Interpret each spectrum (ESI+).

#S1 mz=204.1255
**Intense [> 20 %]** 136.0619 [C5H6N5+ (loss of C5H8)] / 204.1248 [C10H14N5+ precursor] / 119.0359 [C5H3N4+ (loss of C5H11N)]
**Moderate [5–20 %]** 149.0641 / 148.0582 / 137.0605 / 154.0750 / 158.0623 / 193.0278 / 120.0401 / 202.0952 / 121.0934 / 153.0165 / 120.0815 [C8H10N+ (loss of C2H4N4)] / 146.0856 / 195.1294 / 161.9390 / 186.0577 / 111.0486 / 138.0170 / 198.1938 / 174.0529
Interpretation: Ion C10H14N5+, likely [M+H]+ of C10H13N5; structure open. Likely class: Imidazopyrimidines. (p = 0.90). It comes off at 3.1 min.

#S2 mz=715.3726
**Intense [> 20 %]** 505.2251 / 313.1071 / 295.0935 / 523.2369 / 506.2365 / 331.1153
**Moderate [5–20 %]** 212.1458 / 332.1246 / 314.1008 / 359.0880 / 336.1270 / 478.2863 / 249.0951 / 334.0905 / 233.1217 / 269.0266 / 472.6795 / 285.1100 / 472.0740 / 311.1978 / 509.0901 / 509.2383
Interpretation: No formula scored well. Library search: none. It comes off at 3.4 min.

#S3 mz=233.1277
**Intense [> 20 %]** 216.1023 [C13H14NO2+ (loss of NH3)] / 143.0707 / 118.0661 [C8H8N+]
**Moderate [5–20 %]** 174.0888 / 117.0552 / 144.0791 [C10H10N+ (loss of C3H7NO2)] / 159.0901 [C10H11N2+ (loss of C3H6O2)] / 217.1011 / 216.0622 / 158.0298 / 130.0646 [C9H8N+] / 115.0567 / 133.0838 / 160.1080 / 138.9749 / 185.0709 [C11H9N2O+ (loss of C2H8O)] / 118.9718 / 193.1162 / 98.9779 / 146.0567 / 128.9904 / 132.0797 [C9H10N+]
Interpretation: Tentative composition C13H17N2O2+. (p = 0.85). It comes off at 3.8 min.
Ranked candidates for C13H16N2O2 [M+H]+: Tryptophan ethyl ester, CCOC(=O)C(N)Cc1c[nH]c2ccccc12, p=19%; not listed, p=81%

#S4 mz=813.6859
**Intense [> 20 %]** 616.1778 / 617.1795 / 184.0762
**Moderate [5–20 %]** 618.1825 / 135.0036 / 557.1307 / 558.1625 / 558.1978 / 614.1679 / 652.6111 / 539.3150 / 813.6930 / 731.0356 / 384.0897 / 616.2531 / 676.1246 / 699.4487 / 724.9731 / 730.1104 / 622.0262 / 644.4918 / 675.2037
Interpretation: Tentative composition C47H94N2O6P+. Some main peaks are unassigned, so the spectrum may be mixed. It comes off at 8.0 min.

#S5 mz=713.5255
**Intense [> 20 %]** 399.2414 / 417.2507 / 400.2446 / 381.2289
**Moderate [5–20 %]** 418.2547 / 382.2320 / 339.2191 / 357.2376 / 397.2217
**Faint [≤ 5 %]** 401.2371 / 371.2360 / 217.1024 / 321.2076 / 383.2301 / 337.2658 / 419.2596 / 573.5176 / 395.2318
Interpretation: Formula candidates: C40H73O10+ (94% of fragment height). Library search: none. It comes off at 11.9 min.

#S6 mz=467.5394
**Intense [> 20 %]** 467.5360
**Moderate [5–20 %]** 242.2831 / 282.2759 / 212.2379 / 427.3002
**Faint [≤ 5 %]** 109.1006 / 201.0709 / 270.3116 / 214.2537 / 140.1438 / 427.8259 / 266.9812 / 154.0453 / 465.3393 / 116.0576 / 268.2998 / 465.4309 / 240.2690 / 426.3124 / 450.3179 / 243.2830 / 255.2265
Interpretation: Tentative composition C32H68N+. The selected precursor is its M+1 isotope peak. It comes off at 13.3 min.

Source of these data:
Source: Streptococcus parasanguinis
Acquired on: maXis
Material: biofilm extract
Dataset: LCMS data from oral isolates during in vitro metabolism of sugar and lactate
Tags: oral bacteria
